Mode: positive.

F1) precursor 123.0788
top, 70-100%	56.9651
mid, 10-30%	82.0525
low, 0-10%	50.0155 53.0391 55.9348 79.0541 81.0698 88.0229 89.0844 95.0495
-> Small ions: 95.0495 C6H7O+, 81.0698 C6H9+, 79.0541 C6H7+, 53.0391 C4H5+. No formula scored well. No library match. Observed at 14.4 min.

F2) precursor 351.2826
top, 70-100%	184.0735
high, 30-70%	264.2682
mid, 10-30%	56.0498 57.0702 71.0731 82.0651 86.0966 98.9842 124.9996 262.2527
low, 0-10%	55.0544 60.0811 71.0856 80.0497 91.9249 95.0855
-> Small ions: 86.0966 C5H12N+, 82.0651 C5H8N+, 71.0856 C5H11+, 60.0811 C3H10N+, 57.0702 C4H9+, 56.0498 C3H6N+, 55.0544 C4H7+. No formula scored well. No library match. Observed at 14.4 min.

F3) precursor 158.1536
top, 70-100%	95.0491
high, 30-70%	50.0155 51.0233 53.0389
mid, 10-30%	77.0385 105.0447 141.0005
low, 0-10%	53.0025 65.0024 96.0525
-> No formula scored well. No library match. Observed at 14.5 min.

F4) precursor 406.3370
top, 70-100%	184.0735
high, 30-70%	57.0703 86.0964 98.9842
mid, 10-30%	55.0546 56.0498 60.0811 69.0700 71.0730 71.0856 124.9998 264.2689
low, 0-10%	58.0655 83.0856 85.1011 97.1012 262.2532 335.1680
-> Small ions: 86.0964 C5H12N+, 85.1011 C6H13+, 83.0856 C6H11+, 71.0856 C5H11+, 69.0700 C5H9+, 60.0811 C3H10N+, 57.0703 C4H9+, 56.0498 C3H6N+, 55.0546 C4H7+. No formula scored well. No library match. Observed at 14.4 min.

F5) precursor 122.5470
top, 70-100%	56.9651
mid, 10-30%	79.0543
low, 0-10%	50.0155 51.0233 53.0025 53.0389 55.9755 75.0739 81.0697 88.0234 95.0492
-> No formula scored well. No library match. Observed at 14.5 min.

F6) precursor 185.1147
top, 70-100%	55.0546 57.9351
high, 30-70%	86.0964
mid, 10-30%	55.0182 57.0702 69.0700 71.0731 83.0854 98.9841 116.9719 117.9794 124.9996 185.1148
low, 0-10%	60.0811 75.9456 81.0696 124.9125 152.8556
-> Small ions: 60.0811 C3H10N+, 57.0702 C4H9+. No formula scored well. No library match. Observed at 14.3 min.

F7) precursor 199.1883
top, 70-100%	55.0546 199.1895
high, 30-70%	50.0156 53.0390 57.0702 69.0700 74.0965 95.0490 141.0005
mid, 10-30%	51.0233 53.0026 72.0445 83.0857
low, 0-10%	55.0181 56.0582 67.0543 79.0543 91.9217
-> C12H24NO+; most likely C12H23NO as [M+H]+. No structure assigned. What was isolated is the M+1 isotope of that ion. (p = 0.92). Observed at 14.4 min.

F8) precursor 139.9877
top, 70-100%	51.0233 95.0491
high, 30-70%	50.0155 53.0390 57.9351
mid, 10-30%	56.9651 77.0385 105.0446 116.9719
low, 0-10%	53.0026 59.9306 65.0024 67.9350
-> No formula scored well. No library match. Observed at 14.3 min.

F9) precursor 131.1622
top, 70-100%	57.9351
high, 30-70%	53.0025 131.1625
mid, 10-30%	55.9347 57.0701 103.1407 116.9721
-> Likely inorganic or metal-containing ion. A better scan would help confirm this. (p = 0.78). Observed at 14.5 min.

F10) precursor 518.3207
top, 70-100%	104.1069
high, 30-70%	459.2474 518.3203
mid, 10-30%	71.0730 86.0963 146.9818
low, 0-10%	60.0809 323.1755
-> Tentatively the lipid LPC 16:0 (C24H50NO7P, [M+Na]+). (p = 0.52). Observed at 14.6 min.
Assigned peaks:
518.3203 precursor
459.2474 C21H41NaO7P+
146.9818 C2H5NaO4P+
104.1069 C5H14NO+
86.0963 C5H12N+
60.0809 C3H10N+

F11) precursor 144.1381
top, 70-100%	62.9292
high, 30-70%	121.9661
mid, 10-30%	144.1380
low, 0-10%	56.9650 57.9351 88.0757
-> Composition C8H18NO+; not identified further. A better scan would help confirm this. Much of the strong signal is not assigned to this ion. Observed at 14.4 min.

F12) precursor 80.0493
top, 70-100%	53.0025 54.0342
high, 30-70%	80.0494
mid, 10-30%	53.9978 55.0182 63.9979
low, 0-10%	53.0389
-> Composition C5H6N+; not identified further. Observed at 14.5 min.

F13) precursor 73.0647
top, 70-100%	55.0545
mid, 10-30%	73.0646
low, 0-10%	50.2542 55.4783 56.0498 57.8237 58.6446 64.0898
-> C4H9O+; most likely C4H8O as [M+H]+. No structure assigned. A better scan would help confirm this. (p = 0.73). Observed at 14.6 min.
Assigned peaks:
73.0646 precursor
55.0545 C4H7+
Possible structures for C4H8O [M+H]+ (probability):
32% 2-methylpropanal, CC(C)C=O
14% Butanone, CCC(C)=O
9% Butanal, CCCC=O
45% something else

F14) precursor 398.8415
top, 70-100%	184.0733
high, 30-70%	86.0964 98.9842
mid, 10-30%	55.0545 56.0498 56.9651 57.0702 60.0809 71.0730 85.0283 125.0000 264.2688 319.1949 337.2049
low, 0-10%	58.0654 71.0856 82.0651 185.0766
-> Small ions: 86.0964 C5H12N+, 85.0283 C4H5O2+, 82.0651 C5H8N+, 71.0856 C5H11+, 60.0809 C3H10N+, 58.0654 C3H8N+, 57.0702 C4H9+, 56.0498 C3H6N+, 55.0545 C4H7+. No formula scored well. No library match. Observed at 14.5 min.

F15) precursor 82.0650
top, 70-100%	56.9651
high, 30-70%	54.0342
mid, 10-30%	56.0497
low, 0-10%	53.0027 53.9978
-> Composition C5H8N+; not identified further. Much of the strong signal is not assigned to this ion. Observed at 14.5 min.

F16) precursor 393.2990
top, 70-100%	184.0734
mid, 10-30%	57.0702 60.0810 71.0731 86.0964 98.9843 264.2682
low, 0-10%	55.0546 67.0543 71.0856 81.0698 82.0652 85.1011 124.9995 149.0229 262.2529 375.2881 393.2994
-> Small ions: 86.0964 C5H12N+, 85.1011 C6H13+, 82.0652 C5H8N+, 71.0856 C5H11+, 67.0543 C5H7+, 60.0810 C3H10N+, 57.0702 C4H9+, 55.0546 C4H7+. No formula scored well. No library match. Observed at 14.3 min.

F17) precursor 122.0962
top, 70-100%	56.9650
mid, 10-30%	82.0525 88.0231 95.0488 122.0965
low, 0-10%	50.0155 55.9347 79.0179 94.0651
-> Composition C8H12N+; not identified further. Much of the strong signal is not assigned to this ion. Observed at 14.4 min.

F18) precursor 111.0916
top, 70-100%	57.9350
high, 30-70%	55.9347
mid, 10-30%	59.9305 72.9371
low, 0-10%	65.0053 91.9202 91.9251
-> Likely inorganic or metal-containing ion. (p = 0.80). Observed at 14.4 min.

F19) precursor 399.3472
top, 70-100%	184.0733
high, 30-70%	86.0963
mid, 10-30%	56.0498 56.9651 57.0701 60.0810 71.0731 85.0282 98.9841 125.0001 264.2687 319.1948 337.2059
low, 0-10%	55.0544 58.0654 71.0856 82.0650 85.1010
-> Small ions: 86.0963 C5H12N+, 85.1010 C6H13+, 85.0282 C4H5O2+, 82.0650 C5H8N+, 71.0856 C5H11+, 60.0810 C3H10N+, 58.0654 C3H8N+, 57.0701 C4H9+, 56.0498 C3H6N+, 55.0544 C4H7+. No formula scored well. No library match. Observed at 14.5 min.

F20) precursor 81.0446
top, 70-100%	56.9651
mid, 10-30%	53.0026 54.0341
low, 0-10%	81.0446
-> Best ion formula, uncertain: C4H5N2+. Much of the strong signal is not assigned to this ion. Observed at 14.6 min.

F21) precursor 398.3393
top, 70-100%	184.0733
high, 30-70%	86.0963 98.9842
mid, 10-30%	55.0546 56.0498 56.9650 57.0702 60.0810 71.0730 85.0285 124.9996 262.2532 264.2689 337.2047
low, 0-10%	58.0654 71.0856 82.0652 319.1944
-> Small ions: 86.0963 C5H12N+, 85.0285 C4H5O2+, 82.0652 C5H8N+, 71.0856 C5H11+, 60.0810 C3H10N+, 58.0654 C3H8N+, 57.0702 C4H9+, 56.0498 C3H6N+, 55.0546 C4H7+. No formula scored well. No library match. Observed at 14.4 min.

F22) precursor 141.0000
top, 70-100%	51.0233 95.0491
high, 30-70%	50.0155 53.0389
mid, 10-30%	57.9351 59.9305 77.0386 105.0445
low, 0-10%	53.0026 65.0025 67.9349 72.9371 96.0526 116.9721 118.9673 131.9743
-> Composition C6H5O2S+; not identified further. (p = 0.99). Observed at 14.4 min.
Assigned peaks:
77.0386 C6H5+
65.0025 C4HO+
53.0389 C4H5+
51.0233 C4H3+
50.0155 C4H2+•

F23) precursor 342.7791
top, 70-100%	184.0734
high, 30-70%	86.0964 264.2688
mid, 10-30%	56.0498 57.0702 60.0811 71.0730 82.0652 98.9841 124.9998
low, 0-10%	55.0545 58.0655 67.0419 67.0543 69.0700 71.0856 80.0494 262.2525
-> Small ions: 86.0964 C5H12N+, 82.0652 C5H8N+, 80.0494 C5H6N+, 71.0856 C5H11+, 67.0543 C5H7+, 60.0811 C3H10N+, 58.0655 C3H8N+, 57.0702 C4H9+, 56.0498 C3H6N+, 55.0545 C4H7+. No formula scored well. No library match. Observed at 14.4 min.

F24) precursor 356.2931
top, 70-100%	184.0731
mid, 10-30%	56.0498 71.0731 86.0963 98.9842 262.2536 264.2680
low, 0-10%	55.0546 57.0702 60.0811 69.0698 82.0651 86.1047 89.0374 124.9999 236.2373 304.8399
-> Small ions: 86.0963 C5H12N+, 82.0651 C5H8N+, 69.0698 C5H9+, 57.0702 C4H9+, 56.0498 C3H6N+. No formula scored well. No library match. Observed at 14.4 min.

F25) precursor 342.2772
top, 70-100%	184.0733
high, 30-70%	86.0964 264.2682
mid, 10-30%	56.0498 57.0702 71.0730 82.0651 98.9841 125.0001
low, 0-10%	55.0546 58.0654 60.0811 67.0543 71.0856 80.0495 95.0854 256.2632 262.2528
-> Small ions: 86.0964 C5H12N+, 82.0651 C5H8N+, 80.0495 C5H6N+, 71.0856 C5H11+, 67.0543 C5H7+, 60.0811 C3H10N+, 58.0654 C3H8N+, 57.0702 C4H9+, 56.0498 C3H6N+, 55.0546 C4H7+. No formula scored well. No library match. Observed at 14.4 min.

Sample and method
Organism: Homo sapiens
Acquired on: Q Exactive
Clinical group: first episode psychosis
Material: plasma
Project: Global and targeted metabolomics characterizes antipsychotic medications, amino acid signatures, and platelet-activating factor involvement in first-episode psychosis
